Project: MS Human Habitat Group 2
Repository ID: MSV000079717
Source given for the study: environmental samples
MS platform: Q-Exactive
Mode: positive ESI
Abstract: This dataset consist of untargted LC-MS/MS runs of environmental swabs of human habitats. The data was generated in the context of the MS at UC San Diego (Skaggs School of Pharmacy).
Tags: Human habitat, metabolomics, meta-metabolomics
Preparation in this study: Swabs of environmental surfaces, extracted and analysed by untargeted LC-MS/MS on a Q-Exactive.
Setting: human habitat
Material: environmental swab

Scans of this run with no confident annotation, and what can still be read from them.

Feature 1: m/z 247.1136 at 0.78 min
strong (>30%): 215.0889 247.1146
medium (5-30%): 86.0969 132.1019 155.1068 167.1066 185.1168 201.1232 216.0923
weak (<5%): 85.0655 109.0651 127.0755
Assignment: Neutral losses: CH4O to 215.0889. Low-mass fragments fit 86.0969 C5H12N+. No confident formula. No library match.

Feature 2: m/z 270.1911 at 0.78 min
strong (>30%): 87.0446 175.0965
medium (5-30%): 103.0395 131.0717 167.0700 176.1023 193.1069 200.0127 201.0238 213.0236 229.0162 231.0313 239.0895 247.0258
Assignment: Ion C11H28NO6+, likely [M+NH4]+ of C11H24O6; structure open. A better scan would help confirm this. Confidence 0.74.
Peak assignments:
m/z 193.1069 C8H17O5+ loss of C3H11NO
m/z 175.0965 C8H15O4+ loss of C3H13NO2
m/z 103.0395 C4H7O3+ loss of C7H21NO3
m/z 87.0446 C4H7O2+ loss of C7H21NO4

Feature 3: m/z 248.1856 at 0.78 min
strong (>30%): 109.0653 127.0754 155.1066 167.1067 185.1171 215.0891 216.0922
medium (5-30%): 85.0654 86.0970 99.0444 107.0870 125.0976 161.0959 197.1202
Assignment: Best ion formula, uncertain: C12H26NO4+.

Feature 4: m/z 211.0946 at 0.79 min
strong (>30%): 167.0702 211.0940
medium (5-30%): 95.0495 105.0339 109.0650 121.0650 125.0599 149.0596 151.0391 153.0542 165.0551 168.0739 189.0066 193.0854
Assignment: Best ion formula, uncertain: C9H16NaO4+. This spectrum alone may not be enough to confirm it.

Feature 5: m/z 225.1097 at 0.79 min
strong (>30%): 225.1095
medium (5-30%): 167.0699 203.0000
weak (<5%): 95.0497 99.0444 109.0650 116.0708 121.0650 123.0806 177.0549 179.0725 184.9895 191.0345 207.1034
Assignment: Ion C10H18NaO4+, likely [M+Na]+ of C10H18O4; structure open.

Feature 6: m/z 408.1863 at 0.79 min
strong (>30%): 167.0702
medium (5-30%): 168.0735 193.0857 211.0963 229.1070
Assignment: Tentatively COc1cc(CC(O)CO)cc(OC)c1OC1OC(CO)C(O)C(O)C1O or a related isomer (C17H26O10, [M+NH4]+). Confidence 0.53.
Peak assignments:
m/z 229.1070 C11H17O5+ loss of C6H13NO5
m/z 211.0963 C11H15O4+ loss of C6H15NO6
m/z 193.0857 C11H13O3+
m/z 167.0702 C9H11O3+
Candidates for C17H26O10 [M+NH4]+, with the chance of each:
COc1cc(CC(O)CO)cc(OC)c1OC1OC(CO)C(O)C(O)C1O, p=53%
Todatriol glucoside, COc1cc(CC(O)COC2OC(CO)C(O)C(O)C2O)cc(O)c1OC, p=10%
COc1cc(CC(O)COC2OC(CO)C(O)C(O)C2O)cc(OC)c1O, p=6%
something else, p=31%

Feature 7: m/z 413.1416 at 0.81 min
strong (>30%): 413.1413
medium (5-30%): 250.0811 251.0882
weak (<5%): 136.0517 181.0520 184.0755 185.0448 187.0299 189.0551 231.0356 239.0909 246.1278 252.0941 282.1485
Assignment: Tentatively COc1cc(CC(O)CO)cc(OC)c1OC1OC(CO)C(O)C(O)C1O or a related isomer (C17H26O10, [M+Na]+). Confidence 0.66.
Peak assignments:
m/z 413.1413 C17H26NaO10+ precursor
m/z 251.0882 C11H16NaO5+ loss of C6H10O5
m/z 250.0811 C11H15NaO5+•
m/z 239.0909 C12H15O5+ loss of C5H11NaO5
m/z 231.0356 C5H11O10+ loss of C12H15Na
m/z 189.0551 C11H9O3+
m/z 185.0448 C8H9O5+
m/z 136.0517 C8H8O2+•
Candidates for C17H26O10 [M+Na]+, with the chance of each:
COc1cc(CC(O)CO)cc(OC)c1OC1OC(CO)C(O)C(O)C1O, p=66%
something else, p=34%

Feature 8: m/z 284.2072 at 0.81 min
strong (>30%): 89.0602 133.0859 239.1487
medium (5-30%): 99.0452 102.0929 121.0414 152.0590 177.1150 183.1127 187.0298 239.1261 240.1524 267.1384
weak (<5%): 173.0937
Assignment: Ion C12H30NO6+, likely [M+NH4]+ of C12H26O6; structure open. Class: Organooxygen compounds. A better scan would help confirm this. Confidence 0.86.
Peak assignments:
m/z 239.1487 C10H23O6+ loss of C2H7N
m/z 99.0452 C5H7O2+ loss of C7H23NO4
m/z 89.0602 C4H9O2+ loss of C8H21NO4
Candidates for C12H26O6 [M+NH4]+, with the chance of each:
3,6,9,12,15-Pentaoxaheptadecan-1-ol, CCOCCOCCOCCOCCOCCO, p=49%
something else, p=51%

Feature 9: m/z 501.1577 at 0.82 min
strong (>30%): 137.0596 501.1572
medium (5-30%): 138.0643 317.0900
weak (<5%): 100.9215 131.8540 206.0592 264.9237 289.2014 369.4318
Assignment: Ion C20H30NaO13+, likely [M+Na]+ of C20H30O13; structure open. Class: Organooxygen compounds. A better scan would help confirm this. Confidence 0.92.
Peak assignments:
m/z 501.1572 C20H30NaO13+ precursor
m/z 137.0596 C8H9O2+

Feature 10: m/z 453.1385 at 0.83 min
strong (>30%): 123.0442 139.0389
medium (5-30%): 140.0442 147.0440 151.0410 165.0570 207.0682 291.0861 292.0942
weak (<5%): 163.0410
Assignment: Tentatively Catechin 7-O-glucopyranoside, OCC1OC(Oc2cc(O)c3c(c2)OC(c2ccc(O)c(O)c2)C(O)C3)C(O)C(O)C1O or a related isomer (C21H24O11, [M+H]+). Class: Flavonoids. Confidence 0.50.
Peak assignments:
m/z 291.0861 C15H15O6+ loss of C6H10O5
m/z 147.0440 C9H7O2+
m/z 139.0389 C7H7O3+
m/z 123.0442 C7H7O2+
Candidates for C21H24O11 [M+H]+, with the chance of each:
Catechin 7-O-glucopyranoside, OCC1OC(Oc2cc(O)c3c(c2)OC(c2ccc(O)c(O)c2)C(O)C3)C(O)C(O)C1O, p=50%
Catechin-5-O-glucoside, OCC1OC(Oc2cc(O)cc3c2CC(O)C(c2ccc(O)c(O)c2)O3)C(O)C(O)C1O, p=17%
Catechin 4'-O-glucopyranoside, OCC1OC(Oc2ccc(C3Oc4cc(O)cc(O)c4CC3O)cc2O)C(O)C(O)C1O, p=7%
Catechin 3'-glucoside, OCC1OC(Oc2cc(C3Oc4cc(O)cc(O)c4CC3O)ccc2O)C(O)C(O)C1O, p=5%
something else, p=21%

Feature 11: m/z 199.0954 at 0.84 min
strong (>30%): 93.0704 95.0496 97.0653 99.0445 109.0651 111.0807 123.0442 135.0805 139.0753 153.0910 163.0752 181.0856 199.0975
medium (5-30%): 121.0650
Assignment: Ion C10H15O4+, likely [M+H]+ of C10H14O4; structure open. Confidence 0.85.
Peak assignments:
m/z 199.0975 C10H15O4+ precursor
m/z 181.0856 C10H13O3+ loss of H2O
m/z 163.0752 C10H11O2+ loss of 2 H2O
m/z 153.0910 C9H13O2+ loss of CH2O2
m/z 139.0753 C8H11O2+ loss of C2H4O2
m/z 135.0805 C9H11O+ loss of CH2O2 + H2O
m/z 123.0442 C7H7O2+ loss of C3H8O2
m/z 121.0650 C8H9O+ loss of C2H6O3
m/z 111.0807 C7H11O+ loss of C3H4O3
m/z 109.0651 C7H9O+ loss of C3H6O3
m/z 99.0445 C5H7O2+ loss of C5H8O2
m/z 97.0653 C6H9O+ loss of C4H6O3
m/z 95.0496 C6H7O+ loss of C4H8O3
m/z 93.0704 C7H9+ loss of C3H6O4

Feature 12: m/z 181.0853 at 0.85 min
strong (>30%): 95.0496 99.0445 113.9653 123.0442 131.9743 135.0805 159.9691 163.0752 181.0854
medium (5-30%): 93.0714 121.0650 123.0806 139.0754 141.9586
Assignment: Composition C10H13O3+; not identified further. A better scan would help confirm this. Confidence 0.95.
Peak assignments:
m/z 181.0854 C10H13O3+ precursor
m/z 163.0752 C10H11O2+ loss of H2O
m/z 139.0754 C8H11O2+ loss of C2H2O
m/z 135.0805 C9H11O+ loss of CH2O2
m/z 123.0806 C8H11O+ loss of C2H2O2
m/z 123.0442 C7H7O2+ loss of C3H6O
m/z 121.0650 C8H9O+ loss of C2H4O2
m/z 99.0445 C5H7O2+ loss of C5H6O
m/z 95.0496 C6H7O+ loss of C4H6O2

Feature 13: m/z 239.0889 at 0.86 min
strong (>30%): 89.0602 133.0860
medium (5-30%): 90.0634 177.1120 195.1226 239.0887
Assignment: Tentatively Lactone G (AA-DEG), O=C1CCCCC(=O)OCCOCCO1 (C10H16O5, [M+Na]+). This ion alone may not settle the call. Confidence 0.64.
Peak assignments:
m/z 239.0887 C10H16NaO5+ precursor
m/z 89.0602 C4H9O2+ loss of C6H7NaO3

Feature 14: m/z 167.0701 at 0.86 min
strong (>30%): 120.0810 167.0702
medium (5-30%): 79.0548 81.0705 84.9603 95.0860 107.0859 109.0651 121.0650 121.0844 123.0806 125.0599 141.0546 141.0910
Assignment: Neutral losses: C2H2O to 125.0599, CO2 to 123.0806, CH2O2 to 121.0650, C3H2O3 to 81.0705. Low-mass fragments fit 125.0599 C7H9O2+, 123.0806 C8H11O+, 121.0650 C8H9O+, 109.0651 C7H9O+, 107.0859 C8H11+, 95.0860 C7H11+, 81.0705 C6H9+, 79.0548 C6H7+. No confident formula. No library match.

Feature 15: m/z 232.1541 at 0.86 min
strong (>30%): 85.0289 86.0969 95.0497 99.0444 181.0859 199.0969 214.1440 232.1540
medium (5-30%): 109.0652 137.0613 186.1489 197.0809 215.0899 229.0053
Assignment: Composition C11H22NO4+; not identified further.

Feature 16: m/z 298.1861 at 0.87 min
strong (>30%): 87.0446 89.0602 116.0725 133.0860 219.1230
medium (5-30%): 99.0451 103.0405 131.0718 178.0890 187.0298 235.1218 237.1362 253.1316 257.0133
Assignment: Composition C12H28NO7+; not identified further. A better scan would help confirm this.

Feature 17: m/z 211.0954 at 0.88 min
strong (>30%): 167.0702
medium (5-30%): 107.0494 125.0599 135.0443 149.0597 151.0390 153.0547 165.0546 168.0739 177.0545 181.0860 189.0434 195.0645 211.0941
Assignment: Best ion formula, uncertain: C11H15O4+. A better scan would help confirm this. Confidence 0.68.
Peak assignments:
m/z 181.0860 C10H13O3+ loss of CH2O
m/z 177.0545 C10H9O3+ loss of CH6O
m/z 167.0702 C9H11O3+ loss of C2H4O
m/z 165.0546 C9H9O3+ loss of C2H6O
m/z 153.0547 C8H9O3+ loss of C3H6O
m/z 151.0390 C8H7O3+ loss of C3H8O
m/z 149.0597 C9H9O2+ loss of C2H6O2
m/z 135.0443 C8H7O2+ loss of C3H8O2
m/z 125.0599 C7H9O2+ loss of C4H6O2
m/z 107.0494 C7H7O+ loss of C4H8O3

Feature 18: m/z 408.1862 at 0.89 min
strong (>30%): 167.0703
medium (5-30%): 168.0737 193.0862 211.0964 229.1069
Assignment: Tentatively COc1cc(CC(O)CO)cc(OC)c1OC1OC(CO)C(O)C(O)C1O or a related isomer (C17H26O10, [M+NH4]+). Confidence 0.53.
Peak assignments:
m/z 229.1069 C11H17O5+ loss of C6H13NO5
m/z 211.0964 C11H15O4+ loss of C6H15NO6
m/z 193.0862 C11H13O3+
m/z 167.0703 C9H11O3+
Candidates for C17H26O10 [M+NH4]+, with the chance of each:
COc1cc(CC(O)CO)cc(OC)c1OC1OC(CO)C(O)C(O)C1O, p=53%
Todatriol glucoside, COc1cc(CC(O)COC2OC(CO)C(O)C(O)C2O)cc(O)c1OC, p=10%
COc1cc(CC(O)COC2OC(CO)C(O)C(O)C2O)cc(OC)c1O, p=6%
something else, p=31%

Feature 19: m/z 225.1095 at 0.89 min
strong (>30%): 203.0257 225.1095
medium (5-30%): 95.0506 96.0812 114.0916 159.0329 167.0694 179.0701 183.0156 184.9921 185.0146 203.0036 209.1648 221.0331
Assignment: Best ion formula, uncertain: C10H18NaO4+.

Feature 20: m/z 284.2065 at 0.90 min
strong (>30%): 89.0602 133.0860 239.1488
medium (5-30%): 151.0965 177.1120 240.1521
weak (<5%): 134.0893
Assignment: Tentatively 3,6,9,12,15-Pentaoxaheptadecan-1-ol, CCOCCOCCOCCOCCOCCO (C12H26O6, [M+NH4]+). Class: Organooxygen compounds. Confidence 0.55.
Peak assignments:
m/z 239.1488 C10H23O6+ loss of C2H7N
m/z 151.0965 C6H15O4+ loss of C6H15NO2
m/z 89.0602 C4H9O2+ loss of C8H21NO4
Candidates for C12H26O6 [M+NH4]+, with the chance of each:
3,6,9,12,15-Pentaoxaheptadecan-1-ol, CCOCCOCCOCCOCCOCCO, p=55%
something else, p=45%

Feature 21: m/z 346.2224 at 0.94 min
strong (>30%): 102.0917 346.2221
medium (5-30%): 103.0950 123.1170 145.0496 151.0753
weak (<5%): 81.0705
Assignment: Ion C17H32NO6+, likely [M+H]+ of C17H31NO6; structure open. A better scan would help confirm this. Confidence 0.86.
Peak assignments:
m/z 346.2221 C17H32NO6+ precursor
m/z 151.0753 C9H11O2+ loss of C8H21NO4
m/z 145.0496 C6H9O4+
m/z 123.1170 C9H15+
m/z 102.0917 C5H12NO+
m/z 81.0705 C6H9+
Candidates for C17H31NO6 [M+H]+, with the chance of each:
CC1(C)CC(OC(=O)CCC(=O)OCCO)CC(C)(C)N1CCO (in silico), p=13%
CC1(C)CC(OCCOC(=O)CCC(=O)O)CC(C)(C)N1CCO (in silico), p=4%
something else, p=83%

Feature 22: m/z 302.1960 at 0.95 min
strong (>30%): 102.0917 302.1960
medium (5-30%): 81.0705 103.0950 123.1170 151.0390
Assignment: Tentatively CC1(C)CC(OC(=O)CCC(=O)O)CC(C)(C)N1CCO (C15H27NO5, [M+H]+). Confidence 0.66.
Peak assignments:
m/z 302.1960 C15H28NO5+ precursor
m/z 151.0390 C8H7O3+ loss of C7H21NO2
m/z 123.1170 C9H15+ loss of C6H13NO5
m/z 102.0917 C5H12NO+
m/z 81.0705 C6H9+
Candidates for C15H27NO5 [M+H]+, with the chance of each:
CC1(C)CC(OC(=O)CCC(=O)O)CC(C)(C)N1CCO, p=66%
CC1(C)CC(O)CC(C)(C)N1CCOC(=O)CCC(=O)O, p=5%
CCON1C(C)(C)CC(OC(=O)CCC(=O)O)CC1(C)C, p=4%
CC(O)N1C(C)(C)CC(OC(=O)CCC(=O)O)CC1(C)C, p=3%
something else, p=22%

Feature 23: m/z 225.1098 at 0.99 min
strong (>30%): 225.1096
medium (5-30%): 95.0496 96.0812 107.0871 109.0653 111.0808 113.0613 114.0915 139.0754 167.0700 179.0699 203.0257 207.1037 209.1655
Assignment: Ion C10H18NaO4+, likely [M+Na]+ of C10H18O4; structure open.

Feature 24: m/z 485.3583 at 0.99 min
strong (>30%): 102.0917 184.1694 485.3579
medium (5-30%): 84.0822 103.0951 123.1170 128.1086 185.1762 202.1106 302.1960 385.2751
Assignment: [M+H]+ of C26H48N2O6, probably CC1(C)CC(OC(=O)CCC(=O)OC2CC(C)(C)N(CCO)C(C)(C)C2)CC(C)(C)N1CCO. Class: Piperidines. Confidence 0.71.
Peak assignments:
m/z 485.3579 C26H49N2O6+ precursor
m/z 385.2751 C25H37O3+ loss of CH12N2O3
m/z 302.1960 C15H28NO5+ from *OC(=O)CCC(=O)OC1CC(C)(C)N(CCO)C(C)(C)C1
m/z 184.1694 C11H22NO+ from *C1CC(C)(C)N(CCO)C(C)(C)C1
m/z 123.1170 C9H15+
m/z 102.0917 C5H12NO+
Candidates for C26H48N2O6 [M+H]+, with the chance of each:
CC1(C)CC(OC(=O)CCC(=O)OC2CC(C)(C)N(CCO)C(C)(C)C2)CC(C)(C)N1CCO, p=71%
CCON1C(C)(C)CC(OC(=O)CCC(=O)OC2CC(C)(C)N(OCC)C(C)(C)C2)CC1(C)C, p=4%
something else, p=25%

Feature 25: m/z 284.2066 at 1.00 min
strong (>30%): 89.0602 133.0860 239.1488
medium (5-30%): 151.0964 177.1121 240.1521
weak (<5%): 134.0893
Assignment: Tentatively 3,6,9,12,15-Pentaoxaheptadecan-1-ol, CCOCCOCCOCCOCCOCCO (C12H26O6, [M+NH4]+). Class: Organooxygen compounds. Confidence 0.55.
Peak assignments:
m/z 239.1488 C10H23O6+ loss of C2H7N
m/z 151.0964 C6H15O4+ loss of C6H15NO2
m/z 89.0602 C4H9O2+ loss of C8H21NO4
Candidates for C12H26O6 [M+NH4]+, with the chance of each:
3,6,9,12,15-Pentaoxaheptadecan-1-ol, CCOCCOCCOCCOCCOCCO, p=55%
something else, p=45%

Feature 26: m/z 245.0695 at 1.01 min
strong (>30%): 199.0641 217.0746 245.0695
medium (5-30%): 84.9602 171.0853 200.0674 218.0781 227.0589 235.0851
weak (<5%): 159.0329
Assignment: Likely metal adduct ion. Confidence 0.85.

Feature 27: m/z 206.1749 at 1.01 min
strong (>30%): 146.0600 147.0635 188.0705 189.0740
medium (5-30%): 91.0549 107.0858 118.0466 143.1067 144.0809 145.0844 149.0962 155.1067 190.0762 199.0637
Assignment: Best ion formula, uncertain: C10H24NO3+. Much of the strong signal is not assigned to this ion.

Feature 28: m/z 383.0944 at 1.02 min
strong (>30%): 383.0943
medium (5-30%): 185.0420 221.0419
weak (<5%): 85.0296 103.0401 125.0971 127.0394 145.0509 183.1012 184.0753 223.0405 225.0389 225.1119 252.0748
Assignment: Ion C15H20NaO10+, likely [M+Na]+ of C15H20O10; structure open. Confidence 0.73.
Peak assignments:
m/z 383.0943 C15H20NaO10+ precursor
m/z 225.1119 C12H17O4+ loss of C3H3NaO6
m/z 225.0389 C10H9O6+ loss of C5H11NaO4
m/z 221.0419 C9H10NaO5+ loss of C6H10O5
m/z 185.0420 C6H10NaO5+ loss of C9H10O5
m/z 183.1012 C10H15O3+ loss of C5H5NaO7
m/z 127.0394 C6H7O3+
m/z 125.0971 C8H13O+
m/z 103.0401 C4H7O3+

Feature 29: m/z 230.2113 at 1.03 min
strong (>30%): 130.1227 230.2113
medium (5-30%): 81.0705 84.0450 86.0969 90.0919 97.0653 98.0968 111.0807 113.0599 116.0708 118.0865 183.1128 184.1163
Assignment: Ion C13H28NO2+, likely [M+H]+ of C13H27NO2; structure open. Confidence 0.79.
Peak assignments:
m/z 230.2113 C13H28NO2+ precursor
m/z 130.1227 C7H16NO+ loss of C6H12O
m/z 118.0865 C5H12NO2+ loss of C8H16
m/z 116.0708 C5H10NO2+ loss of C8H18
m/z 113.0599 C6H9O2+ loss of C7H19N
m/z 111.0807 C7H11O+ loss of C6H17NO
m/z 98.0968 C6H12N+ loss of C7H16O2
m/z 97.0653 C6H9O+ loss of C7H19NO
m/z 90.0919 C4H12NO+ loss of C9H16O
m/z 86.0969 C5H12N+ loss of C8H16O2
m/z 84.0450 C4H6NO+ loss of C9H22O
m/z 81.0705 C6H9+ loss of C7H19NO2
